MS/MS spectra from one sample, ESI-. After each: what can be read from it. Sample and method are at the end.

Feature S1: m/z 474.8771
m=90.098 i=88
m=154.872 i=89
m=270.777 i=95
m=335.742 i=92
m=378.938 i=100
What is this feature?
Reads as inorganic or metal-containing ion. (p = 0.65). tR 61 s. CE 30.

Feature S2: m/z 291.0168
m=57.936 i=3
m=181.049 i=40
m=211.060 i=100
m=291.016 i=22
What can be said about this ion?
Losses from the precursor: SO3 to 211.060. Main product ions: 211.060 C10H11O5-, 181.049 C9H9O4-. Best ion formula, uncertain: C10H11O8S-. (p = 0.59). tR 65 s. CE 30.

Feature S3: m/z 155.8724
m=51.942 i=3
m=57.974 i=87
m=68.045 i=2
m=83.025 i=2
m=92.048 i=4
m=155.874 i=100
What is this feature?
Reads as inorganic or metal-containing ion. (p = 0.65). tR 71 s. CE 30.

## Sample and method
Instrument: Thermo Q Exactive Plus Orbitrap
Study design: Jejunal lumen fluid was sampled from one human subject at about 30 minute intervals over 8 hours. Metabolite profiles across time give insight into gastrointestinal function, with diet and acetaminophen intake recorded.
Method: HILIC, negative mode
Run type: pooled QC
Run details: material: Jejunum
Study: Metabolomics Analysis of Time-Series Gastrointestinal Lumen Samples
